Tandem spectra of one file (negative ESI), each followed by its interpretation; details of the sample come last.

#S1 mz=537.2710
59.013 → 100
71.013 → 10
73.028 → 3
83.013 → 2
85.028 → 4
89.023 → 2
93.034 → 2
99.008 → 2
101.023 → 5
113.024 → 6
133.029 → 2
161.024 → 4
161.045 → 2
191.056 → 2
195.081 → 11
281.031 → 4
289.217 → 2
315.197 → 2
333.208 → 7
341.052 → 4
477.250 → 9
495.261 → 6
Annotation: Tentative composition C28H41O10-. The call may need more than this one scan. CE 27.5.

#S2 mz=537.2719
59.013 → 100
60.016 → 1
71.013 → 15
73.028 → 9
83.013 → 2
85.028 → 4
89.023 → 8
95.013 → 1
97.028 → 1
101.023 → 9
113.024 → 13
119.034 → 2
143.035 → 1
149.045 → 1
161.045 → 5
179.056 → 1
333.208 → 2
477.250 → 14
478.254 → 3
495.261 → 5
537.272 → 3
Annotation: Mass differences fit C2H4O2 to 477.250. Tentative formulas, best first: C29H37N4O6-, score 0.13. CE 27.5.

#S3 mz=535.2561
59.013 → 34
71.013 → 15
73.028 → 13
75.008 → 5
85.029 → 10
97.029 → 20
101.024 → 37
113.024 → 21
127.076 → 5 <C7H11O2->
131.034 → 7
189.128 → 23 <C13H17O->
191.071 → 6 <C11H11O3->
205.087 → 15 <C12H13O3->
269.191 → 6 <C19H25O->
283.171 → 5 <C19H23O2->
313.182 → 96 <C20H25O3->
314.185 → 15
331.192 → 100 <C20H27O4->
332.196 → 12
355.192 → 7 <C22H27O4->
367.191 → 3
373.204 → 3
Annotation: C28H39O10-; most likely C28H40O10 as [M-H]-. No structure assigned. CE 27.5.

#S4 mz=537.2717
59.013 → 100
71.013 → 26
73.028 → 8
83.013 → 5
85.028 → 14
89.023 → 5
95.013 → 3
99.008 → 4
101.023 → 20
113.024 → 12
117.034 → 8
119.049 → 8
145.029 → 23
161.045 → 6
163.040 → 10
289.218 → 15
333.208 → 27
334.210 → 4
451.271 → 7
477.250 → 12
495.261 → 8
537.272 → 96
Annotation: Mass differences fit C2H4O2 to 477.250. Tentative formulas, best first: C29H37N4O6-, score 0.27. CE 27.5.

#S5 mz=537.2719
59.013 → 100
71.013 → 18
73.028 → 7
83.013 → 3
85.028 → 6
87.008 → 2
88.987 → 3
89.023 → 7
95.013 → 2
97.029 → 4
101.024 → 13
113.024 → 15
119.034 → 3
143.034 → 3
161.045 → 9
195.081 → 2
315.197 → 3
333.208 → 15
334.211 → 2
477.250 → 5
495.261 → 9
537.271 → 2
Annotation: Tentative formulas, best first: C29H37N4O6-, score 0.12. CE 27.5.

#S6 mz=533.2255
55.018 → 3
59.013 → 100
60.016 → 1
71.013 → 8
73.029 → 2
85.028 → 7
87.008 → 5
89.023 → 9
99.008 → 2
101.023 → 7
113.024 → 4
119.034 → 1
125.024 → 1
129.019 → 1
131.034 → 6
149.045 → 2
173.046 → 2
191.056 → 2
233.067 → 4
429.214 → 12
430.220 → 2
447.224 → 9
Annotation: Tentative formulas, best first: C25H33N4O9-, score 0.11. CE 27.5.

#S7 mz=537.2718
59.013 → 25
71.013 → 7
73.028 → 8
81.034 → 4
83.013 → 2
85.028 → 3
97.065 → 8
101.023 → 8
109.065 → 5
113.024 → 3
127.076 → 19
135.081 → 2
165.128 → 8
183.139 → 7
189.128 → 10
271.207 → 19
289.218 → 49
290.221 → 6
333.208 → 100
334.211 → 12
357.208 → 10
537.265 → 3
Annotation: Tentative formulas, best first: C29H37N4O6-, score 0.12. CE 27.5.

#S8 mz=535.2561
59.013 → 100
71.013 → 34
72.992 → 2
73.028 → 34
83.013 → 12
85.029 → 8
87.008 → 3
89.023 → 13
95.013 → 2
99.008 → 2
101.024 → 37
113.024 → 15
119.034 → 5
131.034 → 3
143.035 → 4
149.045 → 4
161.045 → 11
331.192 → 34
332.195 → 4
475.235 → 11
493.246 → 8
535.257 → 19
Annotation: Mass differences fit C2H4O2 to 475.235. Tentative formulas, best first: C29H35N4O6-, score 0.12. CE 27.5.

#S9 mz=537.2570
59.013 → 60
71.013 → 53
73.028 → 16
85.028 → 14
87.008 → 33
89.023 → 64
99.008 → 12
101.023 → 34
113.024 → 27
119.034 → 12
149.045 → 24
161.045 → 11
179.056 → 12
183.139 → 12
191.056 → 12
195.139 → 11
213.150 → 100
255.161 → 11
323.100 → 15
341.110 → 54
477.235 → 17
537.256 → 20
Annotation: Tentative formulas, best first: C25H37N4O9-, score 0.10. CE 27.5.

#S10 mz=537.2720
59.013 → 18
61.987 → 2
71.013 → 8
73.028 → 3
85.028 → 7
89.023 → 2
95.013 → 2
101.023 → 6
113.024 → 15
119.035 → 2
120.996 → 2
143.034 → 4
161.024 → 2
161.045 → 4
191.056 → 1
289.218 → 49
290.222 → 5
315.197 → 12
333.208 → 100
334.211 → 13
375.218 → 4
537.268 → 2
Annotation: Tentative formulas, best first: C29H37N4O6-, score 0.12. CE 27.5.

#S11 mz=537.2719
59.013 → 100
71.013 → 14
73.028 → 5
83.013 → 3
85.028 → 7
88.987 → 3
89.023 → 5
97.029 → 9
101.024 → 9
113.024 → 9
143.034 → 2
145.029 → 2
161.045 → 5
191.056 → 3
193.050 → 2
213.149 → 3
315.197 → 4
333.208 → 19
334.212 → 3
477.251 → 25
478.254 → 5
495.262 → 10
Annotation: Mass differences fit C2H4O2 to 477.251. Tentative formulas, best first: C29H37N4O6-, score 0.14. CE 27.5.

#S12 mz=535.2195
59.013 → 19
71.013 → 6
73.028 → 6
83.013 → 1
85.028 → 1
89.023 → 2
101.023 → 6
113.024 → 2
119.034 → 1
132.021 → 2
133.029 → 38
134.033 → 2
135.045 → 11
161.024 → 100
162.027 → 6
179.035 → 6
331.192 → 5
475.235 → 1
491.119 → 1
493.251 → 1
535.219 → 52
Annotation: Tentative formulas, best first: C28H31N4O7-, score 0.09. CE 27.5.

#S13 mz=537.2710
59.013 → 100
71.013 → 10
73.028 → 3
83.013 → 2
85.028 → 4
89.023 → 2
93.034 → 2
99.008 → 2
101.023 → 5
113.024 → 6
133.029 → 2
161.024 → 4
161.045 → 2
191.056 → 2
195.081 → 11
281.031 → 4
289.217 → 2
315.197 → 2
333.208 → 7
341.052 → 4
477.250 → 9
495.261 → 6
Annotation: Tentative composition C28H41O10-. The call may need more than this one scan. CE 27.5.

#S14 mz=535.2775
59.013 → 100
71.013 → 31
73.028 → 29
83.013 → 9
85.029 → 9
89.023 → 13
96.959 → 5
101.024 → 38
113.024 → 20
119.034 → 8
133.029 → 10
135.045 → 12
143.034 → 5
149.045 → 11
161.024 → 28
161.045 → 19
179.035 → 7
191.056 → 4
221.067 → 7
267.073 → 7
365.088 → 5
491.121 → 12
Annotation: Tentative formulas, best first: C26H39N4O8-, score 0.13. CE 27.5.

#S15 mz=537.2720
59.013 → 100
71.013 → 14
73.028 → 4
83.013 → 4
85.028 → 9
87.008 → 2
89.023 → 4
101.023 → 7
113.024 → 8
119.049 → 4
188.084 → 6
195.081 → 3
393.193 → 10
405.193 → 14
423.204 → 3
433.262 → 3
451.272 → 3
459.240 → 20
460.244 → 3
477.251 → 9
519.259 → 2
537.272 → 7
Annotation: Tentative formulas, best first: C29H37N4O6-, score 0.33. CE 27.5.

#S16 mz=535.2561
59.013 → 22
71.013 → 7
73.028 → 8
75.008 → 5
97.029 → 21
101.023 → 6
127.076 → 8
161.024 → 4 <C9H5O3->
189.128 → 20 <C13H17O->
191.071 → 5 <C11H11O3->
205.087 → 15 <C12H13O3->
207.102 → 3
269.192 → 5 <C19H25O->
283.171 → 4
313.182 → 76 <C20H25O3->
314.185 → 9
327.197 → 4
331.192 → 100 <C20H27O4->
332.196 → 12
345.209 → 3
355.192 → 12 <C22H27O4->
373.202 → 5 <C22H29O5->
Annotation: C28H39O10-; most likely C28H40O10 as [M-H]-. No structure assigned. CE 27.5.

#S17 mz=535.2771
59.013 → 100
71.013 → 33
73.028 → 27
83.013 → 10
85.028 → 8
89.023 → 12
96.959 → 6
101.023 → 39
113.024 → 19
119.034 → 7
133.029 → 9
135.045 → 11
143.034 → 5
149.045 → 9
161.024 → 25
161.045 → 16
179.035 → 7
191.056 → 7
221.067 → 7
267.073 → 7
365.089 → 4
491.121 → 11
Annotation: Tentative formulas, best first: C26H39N4O8-, score 0.11. CE 27.5.

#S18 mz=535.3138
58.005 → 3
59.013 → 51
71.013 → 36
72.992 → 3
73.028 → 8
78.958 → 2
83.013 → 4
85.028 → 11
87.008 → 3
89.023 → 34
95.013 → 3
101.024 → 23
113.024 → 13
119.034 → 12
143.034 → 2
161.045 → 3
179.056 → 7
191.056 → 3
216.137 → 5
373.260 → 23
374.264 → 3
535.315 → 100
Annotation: Mass differences fit C6H10O5 to 373.260. Tentative formulas, best first: C27H43N4O7-, score 0.14. CE 27.5.

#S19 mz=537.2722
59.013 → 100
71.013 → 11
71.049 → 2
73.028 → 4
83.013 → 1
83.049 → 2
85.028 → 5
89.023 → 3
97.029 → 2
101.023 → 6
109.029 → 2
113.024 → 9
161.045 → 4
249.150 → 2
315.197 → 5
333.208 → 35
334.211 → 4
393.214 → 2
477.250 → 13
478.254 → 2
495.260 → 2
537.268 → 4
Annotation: Tentative composition C28H41O10-. The call may need more than this one scan. CE 27.5.

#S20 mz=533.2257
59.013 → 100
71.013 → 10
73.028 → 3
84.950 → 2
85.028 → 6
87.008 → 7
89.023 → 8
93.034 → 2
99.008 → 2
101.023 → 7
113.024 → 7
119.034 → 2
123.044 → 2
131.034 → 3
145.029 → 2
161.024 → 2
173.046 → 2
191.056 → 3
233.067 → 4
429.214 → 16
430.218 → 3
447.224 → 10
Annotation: Tentative formulas, best first: C25H33N4O9-, score 0.11. CE 27.5.

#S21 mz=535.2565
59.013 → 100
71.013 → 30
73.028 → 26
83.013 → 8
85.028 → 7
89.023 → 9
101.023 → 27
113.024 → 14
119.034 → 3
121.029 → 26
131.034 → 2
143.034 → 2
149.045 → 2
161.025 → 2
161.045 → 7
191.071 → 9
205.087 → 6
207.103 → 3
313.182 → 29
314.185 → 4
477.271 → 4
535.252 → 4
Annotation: Tentative formulas, best first: C29H35N4O6-, score 0.12. CE 27.5.

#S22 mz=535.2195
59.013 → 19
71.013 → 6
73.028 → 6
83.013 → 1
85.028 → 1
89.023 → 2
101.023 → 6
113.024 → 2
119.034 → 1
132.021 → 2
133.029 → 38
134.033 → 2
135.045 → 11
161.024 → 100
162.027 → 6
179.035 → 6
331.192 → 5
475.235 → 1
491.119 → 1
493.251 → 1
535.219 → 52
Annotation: Tentative formulas, best first: C28H31N4O7-, score 0.09. CE 27.5.

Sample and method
Source given for the study: Solidago canadensis
Instrument: Q Exactive
Title: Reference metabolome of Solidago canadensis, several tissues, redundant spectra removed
